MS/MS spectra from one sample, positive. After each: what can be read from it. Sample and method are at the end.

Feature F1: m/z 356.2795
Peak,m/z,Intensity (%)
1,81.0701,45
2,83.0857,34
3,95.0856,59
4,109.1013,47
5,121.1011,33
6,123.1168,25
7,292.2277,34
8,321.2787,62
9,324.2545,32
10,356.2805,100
C20H38NO4+; most likely C20H37NO4 as [M+H]+. No structure assigned. RT 10.8 min.
Peak formulas, by exact mass: 356.2805: C20H38NO4+ precursor; 324.2545: C19H34NO3+ (loss of CH4O); 292.2277: C18H30NO2+ (loss of C2H8O2); 123.1168: C9H15+; 121.1011: C9H13+; 109.1013: C8H13+; 95.0856: C7H11+; 83.0857: C6H11+; 81.0701: C6H9+

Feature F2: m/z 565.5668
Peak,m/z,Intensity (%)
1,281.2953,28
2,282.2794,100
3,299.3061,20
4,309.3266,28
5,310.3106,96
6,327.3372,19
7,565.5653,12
[M+H]+ of C36H72N2O2; probably N-[2-(hexadecanoylamino)ethyl]octadecanamide, CCCCCCCCCCCCCCCCCC(=O)NCCNC(=O)CCCCCCCCCCCCCCC or a near isomer. RT 11.1 min.
Ranked candidates for C36H72N2O2 [M+H]+: 73% N-[2-(hexadecanoylamino)ethyl]octadecanamide, CCCCCCCCCCCCCCCCCC(=O)NCCNC(=O)CCCCCCCCCCCCCCC; 27% other
Peak formulas, by exact mass: 565.5653: C36H73N2O2+ precursor; 327.3372: C20H43N2O+; 310.3106: C20H40NO+; 309.3266: C20H41N2+; 299.3061: C18H39N2O+; 282.2794: C18H36NO+; 281.2953: C18H37N2+

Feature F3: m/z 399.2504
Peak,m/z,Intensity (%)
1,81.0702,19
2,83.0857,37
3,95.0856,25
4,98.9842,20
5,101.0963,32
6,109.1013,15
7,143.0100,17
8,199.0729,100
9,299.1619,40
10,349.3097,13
Likely Tri(butoxyethyl)phosphate, CCCCOCCOP(=O)(OCCOCCCC)OCCOCCCC (C18H39O7P, [M+H]+). RT 11.3 min.
Ranked candidates for C18H39O7P [M+H]+: 89% Tri(butoxyethyl)phosphate, CCCCOCCOP(=O)(OCCOCCCC)OCCOCCCC; 11% other
Peak formulas, by exact mass: 299.1619: C12H28O6P+ from *OP(=O)(OCCOCCCC)OCCOCCCC; 199.0729: C6H16O5P+; 143.0100: C2H8O5P+; 109.1013: C8H13+; 101.0963: C6H13O+ from *CCOCCCC; 98.9842: H4O4P+; 95.0856: C7H11+; 83.0857: C6H11+; 81.0702: C6H9+

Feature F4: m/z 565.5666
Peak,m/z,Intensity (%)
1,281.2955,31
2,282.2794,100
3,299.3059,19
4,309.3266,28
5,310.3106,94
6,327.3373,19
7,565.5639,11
[M+H]+ of C36H72N2O2; probably N-[2-(hexadecanoylamino)ethyl]octadecanamide, CCCCCCCCCCCCCCCCCC(=O)NCCNC(=O)CCCCCCCCCCCCCCC or a near isomer. RT 11.0 min.
Ranked candidates for C36H72N2O2 [M+H]+: 73% N-[2-(hexadecanoylamino)ethyl]octadecanamide, CCCCCCCCCCCCCCCCCC(=O)NCCNC(=O)CCCCCCCCCCCCCCC; 27% other
Peak formulas, by exact mass: 565.5639: C36H73N2O2+ precursor; 327.3373: C20H43N2O+; 310.3106: C20H40NO+; 309.3266: C20H41N2+; 299.3059: C18H39N2O+; 282.2794: C18H36NO+; 281.2955: C18H37N2+

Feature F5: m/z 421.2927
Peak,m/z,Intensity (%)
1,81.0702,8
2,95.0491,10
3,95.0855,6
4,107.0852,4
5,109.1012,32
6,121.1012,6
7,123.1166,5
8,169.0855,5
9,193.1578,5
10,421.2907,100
Small ions: 123.1166 C9H15+, 121.1012 C9H13+, 109.1012 C8H13+, 107.0852 C8H11+, 95.0855 C7H11+, 95.0491 C6H7O+, 81.0702 C6H9+. Candidate ion formulas, none certain: C23H42NaO5+, score 0.09. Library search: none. RT 11.3 min.

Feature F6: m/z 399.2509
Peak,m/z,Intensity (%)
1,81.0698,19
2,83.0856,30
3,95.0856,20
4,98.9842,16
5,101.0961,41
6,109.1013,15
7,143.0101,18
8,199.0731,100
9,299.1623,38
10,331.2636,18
Likely Tri(butoxyethyl)phosphate, CCCCOCCOP(=O)(OCCOCCCC)OCCOCCCC (C18H39O7P, [M+H]+). RT 10.8 min.
Ranked candidates for C18H39O7P [M+H]+: 83% Tri(butoxyethyl)phosphate, CCCCOCCOP(=O)(OCCOCCCC)OCCOCCCC; 17% other
Peak formulas, by exact mass: 299.1623: C12H28O6P+ from *OP(=O)(OCCOCCCC)OCCOCCCC; 199.0731: C6H16O5P+; 143.0101: C2H8O5P+; 109.1013: C8H13+; 101.0961: C6H13O+ from *CCOCCCC; 98.9842: H4O4P+; 95.0856: C7H11+; 83.0856: C6H11+; 81.0698: C6H9+

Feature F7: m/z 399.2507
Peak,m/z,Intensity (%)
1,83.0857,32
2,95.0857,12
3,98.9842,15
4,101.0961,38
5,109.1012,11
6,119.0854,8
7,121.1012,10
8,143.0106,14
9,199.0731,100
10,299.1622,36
Likely Tri(butoxyethyl)phosphate, CCCCOCCOP(=O)(OCCOCCCC)OCCOCCCC (C18H39O7P, [M+H]+). Class: Organic phosphoric acids and derivatives. RT 10.7 min.
Ranked candidates for C18H39O7P [M+H]+: 88% Tri(butoxyethyl)phosphate, CCCCOCCOP(=O)(OCCOCCCC)OCCOCCCC; 12% other
Peak formulas, by exact mass: 299.1622: C12H28O6P+ from *OP(=O)(OCCOCCCC)OCCOCCCC; 199.0731: C6H16O5P+; 143.0106: C2H8O5P+; 121.1012: C9H13+; 119.0854: C9H11+; 109.1012: C8H13+; 101.0961: C6H13O+ from *CCOCCCC; 98.9842: H4O4P+; 95.0857: C7H11+; 83.0857: C6H11+

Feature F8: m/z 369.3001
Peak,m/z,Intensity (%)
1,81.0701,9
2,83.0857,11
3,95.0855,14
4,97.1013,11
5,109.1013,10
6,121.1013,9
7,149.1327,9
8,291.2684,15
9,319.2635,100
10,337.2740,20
C22H41O4+; most likely C22H40O4 as [M+H]+. No structure assigned. RT 11.1 min.
Peak formulas, by exact mass: 337.2740: C21H37O3+ (loss of CH4O); 319.2635: C21H35O2+ (loss of CH6O2); 291.2684: C20H35O+ (loss of C2H6O3); 149.1327: C11H17+; 121.1013: C9H13+; 109.1013: C8H13+; 97.1013: C7H13+; 95.0855: C7H11+; 83.0857: C6H11+; 81.0701: C6H9+

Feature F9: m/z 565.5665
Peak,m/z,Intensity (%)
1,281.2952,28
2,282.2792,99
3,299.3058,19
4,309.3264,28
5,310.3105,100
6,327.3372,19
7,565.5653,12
[M+H]+ of C36H72N2O2; probably N-[2-(hexadecanoylamino)ethyl]octadecanamide, CCCCCCCCCCCCCCCCCC(=O)NCCNC(=O)CCCCCCCCCCCCCCC or a near isomer. RT 11.3 min.
Ranked candidates for C36H72N2O2 [M+H]+: 73% N-[2-(hexadecanoylamino)ethyl]octadecanamide, CCCCCCCCCCCCCCCCCC(=O)NCCNC(=O)CCCCCCCCCCCCCCC; 27% other
Peak formulas, by exact mass: 565.5653: C36H73N2O2+ precursor; 327.3372: C20H43N2O+; 310.3105: C20H40NO+; 309.3264: C20H41N2+; 299.3058: C18H39N2O+; 282.2792: C18H36NO+; 281.2952: C18H37N2+

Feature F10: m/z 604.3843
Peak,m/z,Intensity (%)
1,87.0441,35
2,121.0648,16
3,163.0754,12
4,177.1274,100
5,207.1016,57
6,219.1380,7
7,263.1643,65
Likely Cc1cc(CCC(=O)OCCOCCOCCOC(=O)CCc2cc(C)c(O)c(C(C)(C)C)c2)cc(C(C)(C)C)c1O (C34H50O8, [M+NH4]+). RT 10.7 min.
Ranked candidates for C34H50O8 [M+NH4]+: 85% Cc1cc(CCC(=O)OCCOCCOCCOC(=O)CCc2cc(C)c(O)c(C(C)(C)C)c2)cc(C(C)(C)C)c1O; 15% other
Peak formulas, by exact mass: 263.1643: C16H23O3+ from *CCOC(=O)CCc1cc(C)c(O)c(C(C)(C)C)c1; 219.1380: C14H19O2+ from *C(=O)CCc1cc(C)c(O)c(C(C)(C)C)c1; 207.1016: C12H15O3+; 177.1274: C12H17O+ from *Cc1cc(C)c(O)c(C(C)(C)C)c1; 163.0754: C10H11O2+; 121.0648: C8H9O+; 87.0441: C4H7O2+

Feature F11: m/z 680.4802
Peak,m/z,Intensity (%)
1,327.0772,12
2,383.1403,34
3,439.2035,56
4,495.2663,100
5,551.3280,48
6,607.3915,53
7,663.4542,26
Likely Tris(2,4-di-tert-butylphenyl)phosphate, CC(C)(C)c1ccc(OP(=O)(Oc2ccc(C(C)(C)C)cc2C(C)(C)C)Oc2ccc(C(C)(C)C)cc2C(C)(C)C)c(C(C)(C)C)c1 (C42H63O4P, [M+NH4]+). RT 10.8 min.
Ranked candidates for C42H63O4P [M+NH4]+: 84% Tris(2,4-di-tert-butylphenyl)phosphate, CC(C)(C)c1ccc(OP(=O)(Oc2ccc(C(C)(C)C)cc2C(C)(C)C)Oc2ccc(C(C)(C)C)cc2C(C)(C)C)c(C(C)(C)C)c1; 16% other
Peak formulas, by exact mass: 663.4542: C42H64O4P+ (loss of NH3); 607.3915: C38H56O4P+ (loss of C4H11N); 551.3280: C34H48O4P+; 495.2663: C30H40O4P+; 439.2035: C26H32O4P+; 383.1403: C22H24O4P+; 327.0772: C18H16O4P+

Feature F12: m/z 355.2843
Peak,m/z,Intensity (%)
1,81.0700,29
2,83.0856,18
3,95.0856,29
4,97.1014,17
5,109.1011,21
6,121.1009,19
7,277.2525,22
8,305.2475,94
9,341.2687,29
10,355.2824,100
C21H39O4+; most likely C21H38O4 as [M+H]+. No structure assigned. RT 11.1 min.
Peak formulas, by exact mass: 355.2824: C21H39O4+ precursor; 341.2687: C20H37O4+ (loss of CH2); 305.2475: C20H33O2+ (loss of CH6O2); 277.2525: C19H33O+ (loss of C2H6O3); 121.1009: C9H13+; 109.1011: C8H13+; 97.1014: C7H13+; 95.0856: C7H11+; 83.0856: C6H11+; 81.0700: C6H9+

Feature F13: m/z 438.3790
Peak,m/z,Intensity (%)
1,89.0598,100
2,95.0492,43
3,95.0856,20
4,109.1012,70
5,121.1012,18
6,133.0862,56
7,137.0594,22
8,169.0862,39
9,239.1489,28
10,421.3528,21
Tentatively 2-[2-[2-[2-(2-tridecoxyethoxy)ethoxy]ethoxy]ethoxy]ethanol, CCCCCCCCCCCCCOCCOCCOCCOCCOCCO or a related isomer (C23H48O6, [M+NH4]+). A better scan would help confirm this. RT 11.2 min.
Ranked candidates for C23H48O6 [M+NH4]+: 26% 2-[2-[2-[2-(2-tridecoxyethoxy)ethoxy]ethoxy]ethoxy]ethanol, CCCCCCCCCCCCCOCCOCCOCCOCCOCCO; 74% other
Peak formulas, by exact mass: 421.3528: C23H49O6+ (loss of NH3); 239.1489: C10H23O6+; 169.0862: C9H13O3+; 137.0594: C8H9O2+; 121.1012: C9H13+; 109.1012: C8H13+; 95.0856: C7H11+; 95.0492: C6H7O+

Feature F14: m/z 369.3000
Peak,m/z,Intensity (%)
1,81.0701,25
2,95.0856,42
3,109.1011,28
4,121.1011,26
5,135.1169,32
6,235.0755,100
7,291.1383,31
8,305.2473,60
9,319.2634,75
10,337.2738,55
C22H41O4+; most likely C22H40O4 as [M+H]+. No structure assigned. RT 11.0 min.
Ranked candidates for C22H40O4 [M+H]+: 47% dimethyl (E)-icos-10-enedioate, COC(=O)CCCCCCCCC=CCCCCCCCCC(=O)OC; 53% other
Peak formulas, by exact mass: 337.2738: C21H37O3+ (loss of CH4O); 319.2634: C21H35O2+ (loss of CH6O2); 305.2473: C20H33O2+ (loss of C2H8O2); 135.1169: C10H15+; 121.1011: C9H13+; 109.1011: C8H13+; 95.0856: C7H11+; 81.0701: C6H9+

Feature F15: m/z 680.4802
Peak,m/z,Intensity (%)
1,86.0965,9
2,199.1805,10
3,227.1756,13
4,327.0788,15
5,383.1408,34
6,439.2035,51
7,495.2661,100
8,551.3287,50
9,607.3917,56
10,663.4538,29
Likely Tris(2,4-di-tert-butylphenyl)phosphate, CC(C)(C)c1ccc(OP(=O)(Oc2ccc(C(C)(C)C)cc2C(C)(C)C)Oc2ccc(C(C)(C)C)cc2C(C)(C)C)c(C(C)(C)C)c1 (C42H63O4P, [M+NH4]+). RT 11.0 min.
Ranked candidates for C42H63O4P [M+NH4]+: 82% Tris(2,4-di-tert-butylphenyl)phosphate, CC(C)(C)c1ccc(OP(=O)(Oc2ccc(C(C)(C)C)cc2C(C)(C)C)Oc2ccc(C(C)(C)C)cc2C(C)(C)C)c(C(C)(C)C)c1; 18% other
Peak formulas, by exact mass: 663.4538: C42H64O4P+ (loss of NH3); 607.3917: C38H56O4P+ (loss of C4H11N); 551.3287: C34H48O4P+; 495.2661: C30H40O4P+; 439.2035: C26H32O4P+; 383.1408: C22H24O4P+; 327.0788: C18H16O4P+

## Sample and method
Source given for the study: environmental samples
Instrument: Q Exactive
Sample: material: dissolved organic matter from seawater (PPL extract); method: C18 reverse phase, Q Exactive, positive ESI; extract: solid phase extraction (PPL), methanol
Title: Lab ETNP 2017 and 2018
Tags: DOM, marine metabolomes
